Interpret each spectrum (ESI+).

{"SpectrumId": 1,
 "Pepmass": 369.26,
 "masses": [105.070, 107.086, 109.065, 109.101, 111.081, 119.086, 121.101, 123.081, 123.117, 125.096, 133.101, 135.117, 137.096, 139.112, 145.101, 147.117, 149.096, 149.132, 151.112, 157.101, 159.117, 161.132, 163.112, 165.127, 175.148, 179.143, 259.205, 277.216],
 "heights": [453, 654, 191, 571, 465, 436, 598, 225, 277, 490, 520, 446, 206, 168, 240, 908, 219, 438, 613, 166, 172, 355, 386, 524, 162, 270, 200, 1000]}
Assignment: Small ions: 165.127 C11H17O+, 163.112 C11H15O+, 161.132 C12H17+, 159.117 C12H15+, 157.101 C12H13+, 151.112 C10H15O+, 149.132 C11H17+, 149.096 C10H13O+, 147.117 C11H15+, 145.101 C11H13+, 139.112 C9H15O+, 137.096 C9H13O+, 135.117 C10H15+, 125.096 C8H13O+, 123.117 C9H15+, 123.081 C8H11O+, 119.086 C9H11+, 111.081 C7H11O+, 109.101 C8H13+, 109.065 C7H9O+, 107.086 C8H11+, 105.070 C8H9+. Observed at 3.6 min.

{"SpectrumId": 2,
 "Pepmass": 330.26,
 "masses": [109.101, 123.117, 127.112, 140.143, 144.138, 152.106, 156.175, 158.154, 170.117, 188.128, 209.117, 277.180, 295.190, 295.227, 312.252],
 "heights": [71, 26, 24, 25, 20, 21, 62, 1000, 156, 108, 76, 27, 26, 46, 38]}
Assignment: Small ions: 109.101 C8H13+. Observed at 3.6 min.

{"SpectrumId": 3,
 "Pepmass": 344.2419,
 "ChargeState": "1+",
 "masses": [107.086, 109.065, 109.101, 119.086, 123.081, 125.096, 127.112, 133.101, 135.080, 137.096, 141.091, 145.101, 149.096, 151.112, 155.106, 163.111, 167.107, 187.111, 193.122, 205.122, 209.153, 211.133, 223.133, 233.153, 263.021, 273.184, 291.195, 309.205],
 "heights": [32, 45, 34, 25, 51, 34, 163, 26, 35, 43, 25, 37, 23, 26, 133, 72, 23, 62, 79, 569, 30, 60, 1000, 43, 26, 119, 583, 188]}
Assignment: Small ions: 155.106 C9H15O2+, 127.112 C8H15O+, 123.081 C8H11O+. Observed at 3.6 min.

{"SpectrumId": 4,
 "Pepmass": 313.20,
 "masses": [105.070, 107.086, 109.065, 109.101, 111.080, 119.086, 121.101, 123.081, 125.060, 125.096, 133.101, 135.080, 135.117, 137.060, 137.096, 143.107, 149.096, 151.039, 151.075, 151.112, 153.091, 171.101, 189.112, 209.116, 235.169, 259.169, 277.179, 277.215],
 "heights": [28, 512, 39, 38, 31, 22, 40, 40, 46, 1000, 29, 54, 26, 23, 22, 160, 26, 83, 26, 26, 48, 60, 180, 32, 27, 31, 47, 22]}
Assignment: Small ions: 143.107 C8H15O2+, 135.080 C9H11O+, 125.096 C8H13O+, 107.086 C8H11+. Observed at 3.5 min.

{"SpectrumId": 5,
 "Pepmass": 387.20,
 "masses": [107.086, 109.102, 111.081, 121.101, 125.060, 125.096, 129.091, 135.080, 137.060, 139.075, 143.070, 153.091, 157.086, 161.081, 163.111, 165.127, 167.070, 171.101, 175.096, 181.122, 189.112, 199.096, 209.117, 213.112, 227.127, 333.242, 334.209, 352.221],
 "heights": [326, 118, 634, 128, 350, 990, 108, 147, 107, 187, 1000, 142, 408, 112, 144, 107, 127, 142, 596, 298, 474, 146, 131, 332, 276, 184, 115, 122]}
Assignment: Small ions: 171.101 C9H15O3+, 165.127 C11H17O+, 157.086 C8H13O3+, 143.070 C7H11O3+, 135.080 C9H11O+, 129.091 C7H13O2+, 125.096 C8H13O+, 125.060 C7H9O2+, 111.081 C7H11O+, 109.102 C8H13+, 107.086 C8H11+. Observed at 3.5 min.

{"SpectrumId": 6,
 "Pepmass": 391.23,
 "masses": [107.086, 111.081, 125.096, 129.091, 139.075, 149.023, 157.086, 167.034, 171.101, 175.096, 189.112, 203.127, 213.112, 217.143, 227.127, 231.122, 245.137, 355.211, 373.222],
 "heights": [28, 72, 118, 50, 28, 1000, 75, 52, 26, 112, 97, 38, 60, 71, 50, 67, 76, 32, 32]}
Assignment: Small ions: 157.086 C8H13O3+, 129.091 C7H13O2+, 125.096 C8H13O+, 111.081 C7H11O+. Observed at 3.6 min.

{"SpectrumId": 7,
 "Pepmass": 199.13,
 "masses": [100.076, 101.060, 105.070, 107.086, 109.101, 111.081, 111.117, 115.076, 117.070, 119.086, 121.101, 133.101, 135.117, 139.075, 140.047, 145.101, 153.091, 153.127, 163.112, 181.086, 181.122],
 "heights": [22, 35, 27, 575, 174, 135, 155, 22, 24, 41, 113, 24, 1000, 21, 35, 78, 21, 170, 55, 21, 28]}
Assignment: Not annotated. Observed at 3.5 min.

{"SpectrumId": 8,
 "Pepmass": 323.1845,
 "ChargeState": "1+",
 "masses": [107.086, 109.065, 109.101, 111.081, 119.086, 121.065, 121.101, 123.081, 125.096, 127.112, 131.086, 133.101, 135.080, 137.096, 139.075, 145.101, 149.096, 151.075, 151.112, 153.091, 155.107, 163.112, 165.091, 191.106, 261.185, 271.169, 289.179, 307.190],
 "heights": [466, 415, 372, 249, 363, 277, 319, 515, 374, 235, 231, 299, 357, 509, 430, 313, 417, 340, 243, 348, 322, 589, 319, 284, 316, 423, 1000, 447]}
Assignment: Small ions: 163.112 C11H15O+, 155.107 C9H15O2+, 151.112 C10H15O+, 149.096 C10H13O+, 145.101 C11H13+, 137.096 C9H13O+, 135.080 C9H11O+, 131.086 C10H11+, 127.112 C8H15O+, 125.096 C8H13O+, 123.081 C8H11O+, 121.065 C8H9O+, 119.086 C9H11+, 111.081 C7H11O+, 109.101 C8H13+, 109.065 C7H9O+, 107.086 C8H11+. Observed at 3.5 min.

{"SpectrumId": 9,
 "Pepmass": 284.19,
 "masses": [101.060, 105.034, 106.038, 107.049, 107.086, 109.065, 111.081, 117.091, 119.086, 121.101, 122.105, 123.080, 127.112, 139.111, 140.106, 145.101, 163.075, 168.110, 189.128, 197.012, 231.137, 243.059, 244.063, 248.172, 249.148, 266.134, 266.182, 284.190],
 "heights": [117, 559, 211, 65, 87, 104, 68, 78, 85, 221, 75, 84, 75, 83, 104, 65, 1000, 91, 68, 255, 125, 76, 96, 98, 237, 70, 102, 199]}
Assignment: Small ions: 119.086 C9H11+, 107.086 C8H11+. Observed at 3.6 min.

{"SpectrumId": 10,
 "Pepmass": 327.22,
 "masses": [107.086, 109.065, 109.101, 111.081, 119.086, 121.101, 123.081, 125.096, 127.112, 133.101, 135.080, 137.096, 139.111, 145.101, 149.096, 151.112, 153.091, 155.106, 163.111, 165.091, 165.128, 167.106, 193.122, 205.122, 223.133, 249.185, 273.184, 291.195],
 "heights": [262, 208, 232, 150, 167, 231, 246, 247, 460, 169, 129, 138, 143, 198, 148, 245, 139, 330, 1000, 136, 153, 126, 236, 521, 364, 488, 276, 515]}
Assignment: Small ions: 165.128 C11H17O+, 163.111 C11H15O+, 151.112 C10H15O+, 149.096 C10H13O+, 137.096 C9H13O+, 135.080 C9H11O+, 127.112 C8H15O+, 125.096 C8H13O+, 123.081 C8H11O+, 119.086 C9H11+, 111.081 C7H11O+, 109.101 C8H13+, 109.065 C7H9O+, 107.086 C8H11+. Observed at 3.5 min.

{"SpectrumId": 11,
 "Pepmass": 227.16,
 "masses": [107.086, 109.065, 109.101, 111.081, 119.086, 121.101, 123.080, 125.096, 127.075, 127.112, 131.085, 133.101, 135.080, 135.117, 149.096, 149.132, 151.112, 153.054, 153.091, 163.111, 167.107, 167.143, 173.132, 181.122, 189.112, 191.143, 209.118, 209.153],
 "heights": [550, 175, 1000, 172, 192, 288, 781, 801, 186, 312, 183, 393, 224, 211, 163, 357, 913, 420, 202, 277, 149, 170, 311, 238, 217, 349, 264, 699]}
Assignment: No annotation. Observed at 3.5 min.

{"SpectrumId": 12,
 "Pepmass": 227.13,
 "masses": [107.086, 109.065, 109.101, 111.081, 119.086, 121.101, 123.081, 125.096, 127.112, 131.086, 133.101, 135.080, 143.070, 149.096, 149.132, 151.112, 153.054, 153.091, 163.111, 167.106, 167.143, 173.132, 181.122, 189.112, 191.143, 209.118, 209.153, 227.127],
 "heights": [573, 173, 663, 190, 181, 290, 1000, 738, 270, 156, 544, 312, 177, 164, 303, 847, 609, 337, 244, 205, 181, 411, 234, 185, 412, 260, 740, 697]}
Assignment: Small ions: 173.132 C13H17+, 149.132 C11H17+, 149.096 C10H13O+, 119.086 C9H11+, 111.081 C7H11O+, 109.101 C8H13+, 109.065 C7H9O+, 107.086 C8H11+. Observed at 3.5 min.

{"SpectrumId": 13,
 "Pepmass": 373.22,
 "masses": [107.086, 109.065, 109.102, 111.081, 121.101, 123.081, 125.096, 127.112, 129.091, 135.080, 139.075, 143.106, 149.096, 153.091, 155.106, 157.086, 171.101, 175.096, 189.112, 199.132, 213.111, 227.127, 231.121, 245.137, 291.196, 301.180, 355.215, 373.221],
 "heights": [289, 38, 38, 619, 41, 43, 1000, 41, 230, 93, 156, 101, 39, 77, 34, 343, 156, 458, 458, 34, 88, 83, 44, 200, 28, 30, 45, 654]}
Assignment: Small ions: 157.086 C8H13O3+, 135.080 C9H11O+, 129.091 C7H13O2+, 125.096 C8H13O+, 111.081 C7H11O+, 107.086 C8H11+. Observed at 3.6 min.

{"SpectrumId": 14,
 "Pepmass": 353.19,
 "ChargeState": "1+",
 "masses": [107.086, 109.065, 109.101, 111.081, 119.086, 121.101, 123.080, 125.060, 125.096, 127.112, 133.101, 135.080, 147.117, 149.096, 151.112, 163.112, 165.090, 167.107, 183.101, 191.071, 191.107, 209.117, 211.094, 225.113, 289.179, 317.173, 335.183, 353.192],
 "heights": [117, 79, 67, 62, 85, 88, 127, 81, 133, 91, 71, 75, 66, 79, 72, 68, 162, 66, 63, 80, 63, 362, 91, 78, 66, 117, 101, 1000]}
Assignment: Small ions: 163.112 C11H15O+, 151.112 C10H15O+, 149.096 C10H13O+, 147.117 C11H15+, 135.080 C9H11O+, 127.112 C8H15O+, 125.096 C8H13O+, 125.060 C7H9O2+, 123.080 C8H11O+, 119.086 C9H11+, 111.081 C7H11O+, 109.101 C8H13+, 109.065 C7H9O+, 107.086 C8H11+. Observed at 3.6 min.

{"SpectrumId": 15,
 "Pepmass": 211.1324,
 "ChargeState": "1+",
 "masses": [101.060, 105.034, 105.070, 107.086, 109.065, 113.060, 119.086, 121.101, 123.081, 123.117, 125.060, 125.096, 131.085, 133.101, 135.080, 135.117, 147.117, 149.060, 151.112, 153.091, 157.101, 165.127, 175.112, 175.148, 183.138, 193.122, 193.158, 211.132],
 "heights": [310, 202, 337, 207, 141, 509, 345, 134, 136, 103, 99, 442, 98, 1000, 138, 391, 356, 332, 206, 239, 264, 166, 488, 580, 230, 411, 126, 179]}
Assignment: Small ions: 165.127 C11H17O+, 151.112 C10H15O+, 147.117 C11H15+, 135.117 C10H15+, 135.080 C9H11O+, 125.096 C8H13O+, 125.060 C7H9O2+, 123.117 C9H15+, 123.081 C8H11O+, 119.086 C9H11+, 113.060 C6H9O2+, 109.065 C7H9O+, 107.086 C8H11+, 105.070 C8H9+, 101.060 C5H9O2+. Observed at 3.5 min.

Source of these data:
Listed for the study as a whole: Homo sapiens, Felis catus
Mass spectrometer: qExactive
Method: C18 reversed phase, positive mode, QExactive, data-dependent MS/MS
Extract: 70% methanol swab extract
Dataset: Fermentation Festival Samples GNPS
